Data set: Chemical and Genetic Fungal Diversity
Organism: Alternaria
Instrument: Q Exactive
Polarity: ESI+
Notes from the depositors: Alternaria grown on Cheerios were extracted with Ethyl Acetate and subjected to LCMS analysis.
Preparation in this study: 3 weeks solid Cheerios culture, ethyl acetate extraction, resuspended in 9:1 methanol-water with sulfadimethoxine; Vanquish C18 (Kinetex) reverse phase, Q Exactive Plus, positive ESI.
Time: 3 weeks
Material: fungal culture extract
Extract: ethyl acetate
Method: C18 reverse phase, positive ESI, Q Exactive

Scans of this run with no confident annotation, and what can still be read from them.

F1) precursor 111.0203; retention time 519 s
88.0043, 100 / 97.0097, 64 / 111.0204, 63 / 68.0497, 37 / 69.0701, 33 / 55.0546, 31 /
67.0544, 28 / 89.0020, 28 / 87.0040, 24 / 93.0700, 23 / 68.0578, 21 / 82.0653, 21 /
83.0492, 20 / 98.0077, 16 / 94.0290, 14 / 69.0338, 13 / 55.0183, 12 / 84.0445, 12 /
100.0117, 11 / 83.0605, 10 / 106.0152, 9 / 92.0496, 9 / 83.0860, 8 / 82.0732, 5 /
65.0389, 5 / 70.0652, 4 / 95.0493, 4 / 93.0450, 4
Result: Low-mass fragments fit 55.0183 C3H3O+.

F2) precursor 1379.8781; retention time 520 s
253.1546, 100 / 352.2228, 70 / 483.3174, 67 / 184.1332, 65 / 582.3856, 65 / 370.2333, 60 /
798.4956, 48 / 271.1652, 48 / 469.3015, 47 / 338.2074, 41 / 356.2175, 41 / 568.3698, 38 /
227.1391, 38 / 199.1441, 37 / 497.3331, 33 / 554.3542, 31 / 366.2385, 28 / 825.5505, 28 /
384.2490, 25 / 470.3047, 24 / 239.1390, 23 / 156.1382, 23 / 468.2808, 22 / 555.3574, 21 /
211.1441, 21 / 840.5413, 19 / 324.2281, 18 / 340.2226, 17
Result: Low-mass fragments fit 156.1382 C9H18NO+.

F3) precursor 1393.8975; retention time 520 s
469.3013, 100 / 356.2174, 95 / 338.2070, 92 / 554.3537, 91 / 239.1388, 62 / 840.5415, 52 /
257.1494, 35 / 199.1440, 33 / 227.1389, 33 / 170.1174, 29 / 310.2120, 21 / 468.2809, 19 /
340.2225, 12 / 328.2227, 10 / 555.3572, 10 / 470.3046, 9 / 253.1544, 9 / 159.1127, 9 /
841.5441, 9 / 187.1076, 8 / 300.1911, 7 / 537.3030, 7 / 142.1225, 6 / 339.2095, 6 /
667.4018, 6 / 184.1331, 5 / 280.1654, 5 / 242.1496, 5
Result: Low-mass fragments fit 170.1174 C9H16NO2+, 159.1127 C7H15N2O2+, 142.1225 C8H16NO+.

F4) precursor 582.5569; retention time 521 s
184.1696, 100 C11H22NO+ / 582.5565, 84 precursor / 72.0808, 41 C4H10N+ / 253.1546, 29 / 184.1338, 24 C10H18NO2+ / 352.2229, 20 /
370.2335, 19 / 271.1653, 13 / 483.3177, 13 / 86.0964, 11 C5H12N+ / 156.1384, 11 C9H18NO+ / 368.3520, 8 C23H46NO2+ /
127.1118, 5 C8H15O+ / 185.1736, 5 / 382.3677, 5 C24H48NO2+ / 187.1077, 5 C8H15N2O3+ / 366.2387, 4 / 159.1128, 4 /
324.2279, 4 / 384.2490, 4 / 311.2943, 3
Result: Ion formula probably C35H72N3O3+. This scan alone may not settle the call. Estimated probability 0.71.

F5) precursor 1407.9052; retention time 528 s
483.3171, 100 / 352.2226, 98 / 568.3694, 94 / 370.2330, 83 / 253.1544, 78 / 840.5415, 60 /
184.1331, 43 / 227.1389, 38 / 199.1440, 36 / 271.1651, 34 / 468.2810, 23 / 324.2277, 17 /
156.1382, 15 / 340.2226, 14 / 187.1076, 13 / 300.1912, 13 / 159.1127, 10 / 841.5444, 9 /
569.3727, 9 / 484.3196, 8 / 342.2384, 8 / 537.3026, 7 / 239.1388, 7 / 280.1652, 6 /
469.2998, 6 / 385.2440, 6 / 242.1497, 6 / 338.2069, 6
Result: Low-mass fragments fit 159.1127 C7H15N2O2+, 156.1382 C9H18NO+.

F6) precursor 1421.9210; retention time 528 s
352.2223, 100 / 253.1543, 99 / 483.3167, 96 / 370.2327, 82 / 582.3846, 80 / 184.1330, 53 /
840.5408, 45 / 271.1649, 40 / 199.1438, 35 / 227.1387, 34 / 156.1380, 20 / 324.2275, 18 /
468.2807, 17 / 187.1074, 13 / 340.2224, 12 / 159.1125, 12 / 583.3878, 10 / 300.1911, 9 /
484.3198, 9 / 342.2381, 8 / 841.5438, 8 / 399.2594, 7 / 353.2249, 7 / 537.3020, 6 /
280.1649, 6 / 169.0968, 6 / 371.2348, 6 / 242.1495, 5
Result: Low-mass fragments fit 159.1125 C7H15N2O2+, 156.1380 C9H18NO+.

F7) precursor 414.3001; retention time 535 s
214.1073, 100 / 69.0700, 87 C5H9+ / 414.2984, 58 precursor / 396.2892, 43 C26H38NO2+ (loss of H2O) / 170.1175, 36 C9H16NO2+ / 83.0855, 23 C6H11+ /
119.0855, 17 C9H11+ / 57.0702, 16 C4H9+ / 182.1176, 16 C10H16NO2+ / 81.0699, 15 C6H9+ / 215.1106, 14 / 196.1332, 14 C11H18NO2+ /
95.0855, 12 C7H11+ / 187.1482, 11 C14H19+ / 149.1325, 10 C11H17+ / 219.2107, 10 C16H27+ / 201.1638, 10 C15H21+ / 109.1012, 10 C8H13+ /
125.1325, 9 C9H17+ / 395.3304, 9 / 196.0965, 8 C10H14NO3+ / 227.1794, 8 C17H23+ / 107.0855, 8 C8H11+ / 58.0654, 8 C3H8N+ /
397.2920, 8 / 145.1012, 8 C11H13+ / 121.1012, 8 / 123.1167, 8
Result: C26H40NO3+; most likely C26H39NO3 as [M+H]+. No structure assigned. Estimated probability 0.96.
Ranked candidates for C26H39NO3 [M+H]+: CC=C(C)C1C=CC2CC(C)CC(C)C2C1C(O)=C1C(=O)C(C(C)CC)N(C)C1=O, p=0.28; Trichobotrysin E, CC=C(C)C1C(C)=CC2CCCC(C)C2C1C(O)=C1C(=O)C(C(C)CC)N(C)C1=O, p=0.17; none of these, p=0.55

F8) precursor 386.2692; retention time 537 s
386.2686, 100 precursor / 214.1075, 100 / 368.2583, 61 C24H34NO2+ (loss of H2O) / 170.1176, 47 C9H16NO2+ / 173.1326, 32 C13H17+ / 196.1334, 25 C11H18NO2+ /
191.1796, 16 C14H23+ / 95.0856, 14 C7H11+ / 175.1482, 12 C13H19+ / 369.2615, 9 / 331.1301, 9 / 196.0965, 9 C10H14NO3+ /
199.1484, 9 C15H19+ / 119.0856, 9 C9H11+ / 81.0699, 8 C6H9+ / 107.0856, 8 C8H11+ / 121.1012, 8 / 189.1640, 8 C14H21+ /
135.1169, 8 / 109.1012, 7 C8H13+ / 215.1109, 7 / 182.1175, 7 C10H16NO2+ / 147.1167, 7 / 145.1011, 6 C11H13+ /
149.1326, 6 C11H17+ / 93.0700, 6 C7H9+ / 311.1878, 6 / 358.2746, 5 C23H36NO2+ (loss of CO)
Result: C24H36NO3+; most likely C24H35NO3 as [M+H]+. No structure assigned. Estimated probability 0.90.
